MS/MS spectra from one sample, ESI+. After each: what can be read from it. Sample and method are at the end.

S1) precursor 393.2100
strong (>30%): 70.065 [C4H8N+] 86.096 [C5H12N+] 120.081 [C8H10N+]
medium (5-30%): 72.081 [C4H10N+] 84.044 [C4H6NO+] 84.081 [C5H10N+] 110.071 [C5H8N3+] 129.102 [C6H13N2O+] 132.102 [C6H14NO2+] 136.076 [C8H10NO+] 143.118 [C7H15N2O+] 166.086 [C9H12NO2+] 183.113 [C9H15N2O2+] 201.124 [C9H17N2O3+] 217.098 [C12H13N2O2+] 229.118 [C10H17N2O4+] 235.107 [C12H15N2O3+] 263.102 [C13H15N2O4+]
-> C19H29N4O5+; most likely C19H28N4O5 as [M+H]+. No structure assigned. A better scan would help confirm this. Estimated probability 0.80. tR 2.5 min.

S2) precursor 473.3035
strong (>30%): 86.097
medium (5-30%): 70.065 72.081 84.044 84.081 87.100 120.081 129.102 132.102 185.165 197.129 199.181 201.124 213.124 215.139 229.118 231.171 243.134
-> Small ions: 120.081 C8H10N+, 86.097 C5H12N+, 84.081 C5H10N+, 84.044 C4H6NO+, 72.081 C4H10N+, 70.065 C4H8N+. Often a marker: 86.097 (leucine or isoleucine immonium), 70.065 (proline immonium); isomers are possible. Tentative formulas, best first: C24H45N2O5S+ 0.21. tR 2.5 min.

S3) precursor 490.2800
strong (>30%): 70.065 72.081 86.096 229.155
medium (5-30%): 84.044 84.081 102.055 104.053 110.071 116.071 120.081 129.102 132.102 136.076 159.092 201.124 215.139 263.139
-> Small ions: 120.081 C8H10N+, 116.071 C5H10NO2+, 102.055 C4H8NO2+, 86.096 C5H12N+, 84.081 C5H10N+, 84.044 C4H6NO+, 72.081 C4H10N+, 70.065 C4H8N+. Often a marker: 120.081 (phenylalanine immonium), 86.096 (leucine or isoleucine immonium), 70.065 (proline immonium); isomers are possible. tR 2.5 min.

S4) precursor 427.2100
strong (>30%): 70.065 [C4H8N+] 72.081 [C4H10N+] 86.096 [C5H12N+] 120.081 [C8H10N+] 162.091 [C10H12NO+] 307.164 [C16H23N2O4+]
medium (5-30%): 84.081 [C5H10N+] 129.102 [C6H13N2O+] 134.097 [C9H12N+] 136.076 [C8H10NO+] 163.095 171.149 [C9H19N2O+] 173.129 [C8H17N2O2+] 199.144 [C10H19N2O2+] 229.155 [C11H21N2O3+] 231.170 [C11H23N2O3+] 265.154 [C14H21N2O3+] 343.165 [C19H23N2O4+]
-> Ion formula probably C20H31N2O8+. Estimated probability 0.51. tR 2.5 min.

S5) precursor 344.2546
strong (>30%): 72.081 [C4H10N+] 86.096 [C5H12N+] 185.165 [C10H21N2O+]
medium (5-30%): 87.100 186.168 199.181 [C11H23N2O+] 213.160 [C11H21N2O2+]
weak (<5%): 70.065 132.102 [C6H14NO2+] 214.163 227.175 [C12H23N2O2+] 231.170 [C11H23N2O3+] 245.186 [C12H25N2O3+]
-> [M+H]+ of C17H33N3O4; a weak lead is Val-Leu-Ile, CCC(C)C(NC(=O)C(CC(C)C)NC(=O)C(N)C(C)C)C(=O)O or something close to it. Likely class: Polypeptides. Estimated probability 0.52. tR 2.6 min.
Candidates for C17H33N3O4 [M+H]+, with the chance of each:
  Val-Ile-Ile, CCC(C)C(NC(=O)C(NC(=O)C(N)C(C)C)C(C)CC)C(=O)O (6%)
  Val-Ile-Leu, CCC(C)C(NC(=O)C(N)C(C)C)C(=O)NC(CC(C)C)C(=O)O (4%)
  Val-Leu-Ile, CCC(C)C(NC(=O)C(CC(C)C)NC(=O)C(N)C(C)C)C(=O)O (3%)
  other (87%)

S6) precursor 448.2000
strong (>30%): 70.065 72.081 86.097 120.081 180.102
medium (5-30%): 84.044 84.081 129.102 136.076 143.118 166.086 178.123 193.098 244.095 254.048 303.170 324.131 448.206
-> Small ions: 120.081 C8H10N+, 86.097 C5H12N+, 84.081 C5H10N+, 84.044 C4H6NO+, 72.081 C4H10N+, 70.065 C4H8N+. Often a marker: 120.081 (phenylalanine immonium), 86.097 (leucine or isoleucine immonium), 84.081 (lysine or pipecolate immonium); isomers are possible. tR 2.6 min.

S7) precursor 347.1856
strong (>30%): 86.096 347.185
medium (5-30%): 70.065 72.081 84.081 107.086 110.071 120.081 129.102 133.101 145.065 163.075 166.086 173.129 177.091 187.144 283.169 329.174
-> Neutral losses: H2O to 329.174, CH2O2 + H2O to 283.169. Small ions: 133.101 C10H13+, 120.081 C8H10N+, 107.086 C8H11+, 86.096 C5H12N+, 84.081 C5H10N+, 72.081 C4H10N+, 70.065 C4H8N+. Often a marker: 120.081 (phenylalanine immonium), 86.096 (leucine or isoleucine immonium), 84.081 (lysine or pipecolate immonium); isomers are possible. tR 2.6 min.

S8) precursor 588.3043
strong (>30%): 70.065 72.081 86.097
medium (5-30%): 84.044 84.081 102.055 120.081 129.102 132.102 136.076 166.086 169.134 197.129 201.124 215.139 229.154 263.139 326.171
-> Small ions: 120.081 C8H10N+, 102.055 C4H8NO2+, 86.097 C5H12N+, 84.081 C5H10N+, 84.044 C4H6NO+, 72.081 C4H10N+, 70.065 C4H8N+. Often a marker: 120.081 (phenylalanine immonium), 86.097 (leucine or isoleucine immonium), 70.065 (proline immonium); isomers are possible. tR 2.6 min.

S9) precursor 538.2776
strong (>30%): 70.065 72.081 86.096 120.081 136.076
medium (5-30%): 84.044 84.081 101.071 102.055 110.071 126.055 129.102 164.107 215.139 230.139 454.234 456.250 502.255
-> Small ions: 120.081 C8H10N+, 102.055 C4H8NO2+, 101.071 C4H9N2O+, 86.096 C5H12N+, 84.081 C5H10N+, 84.044 C4H6NO+, 72.081 C4H10N+, 70.065 C4H8N+. Often a marker: 120.081 (phenylalanine immonium), 86.096 (leucine or isoleucine immonium), 84.044 (glutamate or glutamine fragment); isomers are possible. tR 2.6 min.

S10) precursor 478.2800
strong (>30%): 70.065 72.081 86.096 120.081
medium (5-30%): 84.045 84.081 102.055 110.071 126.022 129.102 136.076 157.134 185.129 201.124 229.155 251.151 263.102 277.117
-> Small ions: 120.081 C8H10N+, 102.055 C4H8NO2+, 86.096 C5H12N+, 84.081 C5H10N+, 84.045 C4H6NO+, 72.081 C4H10N+, 70.065 C4H8N+. Often a marker: 120.081 (phenylalanine immonium), 86.096 (leucine or isoleucine immonium), 70.065 (proline immonium); isomers are possible. tR 2.6 min.

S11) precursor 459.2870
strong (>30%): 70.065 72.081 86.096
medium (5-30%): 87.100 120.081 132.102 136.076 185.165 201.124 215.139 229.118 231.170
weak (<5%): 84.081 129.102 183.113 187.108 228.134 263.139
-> Small ions: 120.081 C8H10N+, 86.096 C5H12N+, 72.081 C4H10N+, 70.065 C4H8N+. Often a marker: 86.096 (leucine or isoleucine immonium), 70.065 (proline immonium); isomers are possible. tR 2.6 min.

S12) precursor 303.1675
strong (>30%): 86.096 [C5H12N+] 180.102 [C10H14NO2+]
medium (5-30%): 70.065 [C4H8N+] 72.081 [C4H10N+] 84.081 [C5H10N+] 104.053 120.081 [C8H10N+] 124.076 [C7H10NO+] 126.022 129.102 [C6H13N2O+] 132.102 [C6H14NO2+] 136.076 [C8H10NO+] 143.118 [C7H15N2O+] 181.106 229.158 [C16H21O+] 257.128 [C15H17N2O2+]
weak (<5%): 110.071 146.064
-> Ion formula probably C17H23N2O3+. A better scan would help confirm this. Estimated probability 0.65. tR 2.6 min.

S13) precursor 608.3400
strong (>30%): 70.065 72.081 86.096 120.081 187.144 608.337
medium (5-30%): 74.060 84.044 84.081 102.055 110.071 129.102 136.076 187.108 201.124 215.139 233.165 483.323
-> Small ions: 120.081 C8H10N+, 102.055 C4H8NO2+, 86.096 C5H12N+, 84.081 C5H10N+, 84.044 C4H6NO+, 74.060 C3H8NO+, 72.081 C4H10N+, 70.065 C4H8N+. Often a marker: 120.081 (phenylalanine immonium), 86.096 (leucine or isoleucine immonium), 70.065 (proline immonium); isomers are possible. tR 2.6 min.

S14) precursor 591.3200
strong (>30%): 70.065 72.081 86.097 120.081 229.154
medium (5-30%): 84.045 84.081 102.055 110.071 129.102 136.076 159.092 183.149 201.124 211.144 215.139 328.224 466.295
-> Small ions: 120.081 C8H10N+, 102.055 C4H8NO2+, 86.097 C5H12N+, 84.081 C5H10N+, 84.045 C4H6NO+, 72.081 C4H10N+, 70.065 C4H8N+. Often a marker: 120.081 (phenylalanine immonium), 86.097 (leucine or isoleucine immonium), 70.065 (proline immonium); isomers are possible. tR 2.6 min.

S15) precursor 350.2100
strong (>30%): 86.097 [C5H12N+] 120.081 [C8H10N+] 157.134 [C8H17N2O+] 191.118 [C11H15N2O+]
medium (5-30%): 70.065 [C4H8N+] 72.081 [C4H10N+] 121.084 132.102 [C6H14NO2+] 166.086 [C9H12NO2+] 185.129 [C9H17N2O2+] 192.122 219.113 [C12H15N2O2+]
weak (<5%): 84.081 [C5H10N+] 110.071 129.102 [C6H13N2O+] 158.137 196.097 [C10H14NO3+] 269.190
-> C18H28N3O4+; most likely C18H27N3O4 as [M+H]+. No structure assigned. Likely class: Polypeptides. Estimated probability 0.98. tR 2.6 min.
Candidates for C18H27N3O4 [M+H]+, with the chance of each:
  Ala-Ile-Phe, CCC(C)C(NC(=O)C(C)N)C(=O)NC(Cc1ccccc1)C(=O)O (8%)
  Leu-Ala-Phe, CC(C)CC(N)C(=O)NC(C)C(=O)NC(Cc1ccccc1)C(=O)O (5%)
  other (87%)

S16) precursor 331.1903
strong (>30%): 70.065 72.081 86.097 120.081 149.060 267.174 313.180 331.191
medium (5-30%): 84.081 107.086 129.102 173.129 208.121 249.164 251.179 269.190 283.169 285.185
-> Neutral losses: H2O to 313.180, CH2O2 to 285.185, CH2O2 + H2O to 267.174. Small ions: 120.081 C8H10N+, 107.086 C8H11+, 86.097 C5H12N+, 84.081 C5H10N+, 72.081 C4H10N+, 70.065 C4H8N+. Often a marker: 120.081 (phenylalanine immonium), 86.097 (leucine or isoleucine immonium), 84.081 (lysine or pipecolate immonium); isomers are possible. tR 2.6 min.

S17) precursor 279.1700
strong (>30%): 72.081 [C4H10N+] 120.081 [C8H10N+]
medium (5-30%): 70.065 [C4H8N+] 84.081 [C5H10N+] 86.097 [C5H12N+] 121.084 132.102 [C6H14NO2+] 180.102 [C10H14NO2+] 279.170 [C15H23N2O3+ precursor]
weak (<5%): 129.102 219.150
-> C15H23N2O3+; most likely C15H22N2O3 as [M+H]+. No structure assigned. Likely class: Carboxylic acids and derivatives. Estimated probability 0.98. tR 2.6 min.
Candidates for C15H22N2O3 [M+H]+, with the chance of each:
  COC(=O)C(Cc1ccccc1)NC(=O)C(N)C(C)C (20%)
  other (80%)

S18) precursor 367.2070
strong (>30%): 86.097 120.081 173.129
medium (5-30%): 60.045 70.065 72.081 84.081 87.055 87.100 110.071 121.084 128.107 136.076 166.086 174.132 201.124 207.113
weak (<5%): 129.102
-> Small ions: 120.081 C8H10N+, 87.055 C3H7N2O+, 86.097 C5H12N+, 84.081 C5H10N+, 72.081 C4H10N+, 70.065 C4H8N+, 60.045 C2H6NO+. Often a marker: 120.081 (phenylalanine immonium), 86.097 (leucine or isoleucine immonium); isomers are possible. tR 2.7 min.

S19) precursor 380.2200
strong (>30%): 86.096 [C5H12N+] 120.081 [C8H10N+] 147.117 [C11H15+] 187.144 [C9H19N2O2+] 193.123 [C12H17O2+] 363.217 [C19H29N3O4+•]
medium (5-30%): 70.065 [C4H8N+] 72.081 [C4H10N+] 74.060 [C3H8NO+] 101.071 [C4H9N2O+] 105.070 [C8H9+] 176.107 [C11H14NO+] 188.148 194.126 215.139 [C10H19N2O3+] 221.128 [C12H17N2O2+] 233.148 [C10H21N2O4+] 249.123 [C13H17N2O3+]
-> C19H30N3O5+; most likely C19H29N3O5 as [M+H]+. No structure assigned. A better scan would help confirm this. Estimated probability 0.85. tR 2.7 min.

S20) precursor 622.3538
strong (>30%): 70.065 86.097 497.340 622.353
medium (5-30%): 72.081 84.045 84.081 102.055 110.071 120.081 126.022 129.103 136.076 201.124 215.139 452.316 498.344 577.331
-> Small ions: 120.081 C8H10N+, 102.055 C4H8NO2+, 86.097 C5H12N+, 84.081 C5H10N+, 84.045 C4H6NO+, 72.081 C4H10N+, 70.065 C4H8N+. Often a marker: 120.081 (phenylalanine immonium), 86.097 (leucine or isoleucine immonium), 84.081 (lysine or pipecolate immonium); isomers are possible. tR 2.7 min.

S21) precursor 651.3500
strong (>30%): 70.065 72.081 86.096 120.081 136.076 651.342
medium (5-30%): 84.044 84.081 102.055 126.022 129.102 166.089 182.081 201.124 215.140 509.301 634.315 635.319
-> Small ions: 120.081 C8H10N+, 102.055 C4H8NO2+, 86.096 C5H12N+, 84.081 C5H10N+, 84.044 C4H6NO+, 72.081 C4H10N+, 70.065 C4H8N+. Often a marker: 120.081 (phenylalanine immonium), 86.096 (leucine or isoleucine immonium), 70.065 (proline immonium); isomers are possible. tR 2.7 min.

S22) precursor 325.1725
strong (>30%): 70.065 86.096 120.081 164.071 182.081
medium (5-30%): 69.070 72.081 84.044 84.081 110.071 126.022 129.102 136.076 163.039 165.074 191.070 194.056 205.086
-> Small ions: 120.081 C8H10N+, 86.096 C5H12N+, 84.081 C5H10N+, 84.044 C4H6NO+, 72.081 C4H10N+, 70.065 C4H8N+, 69.070 C5H9+. Often a marker: 120.081 (phenylalanine immonium), 86.096 (leucine or isoleucine immonium), 84.081 (lysine or pipecolate immonium); isomers are possible. tR 2.7 min.

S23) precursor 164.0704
strong (>30%): 136.076 [C8H10NO+]
medium (5-30%): 120.081 [C8H10N+] 137.079 164.070 [C9H10NO2+ precursor]
weak (<5%): 91.054 93.070 95.049 131.049 140.071
-> [M+H-H2O]+ of C9H11NO3; best candidate, uncertain: Tyrosine, NC(Cc1ccc(O)cc1)C(=O)O. Estimated probability 0.65. tR 2.7 min.
Candidates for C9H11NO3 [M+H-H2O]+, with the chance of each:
  Tyrosine, NC(Cc1ccc(O)cc1)C(=O)O (65%)
  other (35%)

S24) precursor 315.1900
strong (>30%): 70.065 [C4H8N+] 72.081 [C4H10N+] 86.096 [C5H12N+]
medium (5-30%): 84.081 [C5H10N+] 107.085 [C8H11+] 109.101 [C8H13+] 120.081 [C8H10N+] 129.102 [C6H13N2O+] 131.086 [C10H11+] 143.118 [C7H15N2O+] 145.101 [C11H13+] 146.117 [C7H16NO2+] 157.133 [C8H17N2O+] 209.133 251.179 253.195 269.189 270.207
-> Ion formula probably C15H27N2O5+. This ion alone may not settle the call. Estimated probability 0.81. tR 2.7 min.

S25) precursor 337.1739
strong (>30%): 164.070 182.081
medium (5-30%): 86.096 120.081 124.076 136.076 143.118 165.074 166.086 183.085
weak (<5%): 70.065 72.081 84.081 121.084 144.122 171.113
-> Small ions: 120.081 C8H10N+, 86.096 C5H12N+. Often a marker: 120.081 (phenylalanine immonium), 86.096 (leucine or isoleucine immonium); isomers are possible. tR 2.7 min.

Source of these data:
Organism: Mus musculus
Acquired on: Q Exactive
Material: feces
Treatment: air (control)
Genotype: Ldlr knockout
Method: RPLC positive mode Q Exactive
Health: healthy
Time: age 14 weeks
Medium: high-fat diet
Data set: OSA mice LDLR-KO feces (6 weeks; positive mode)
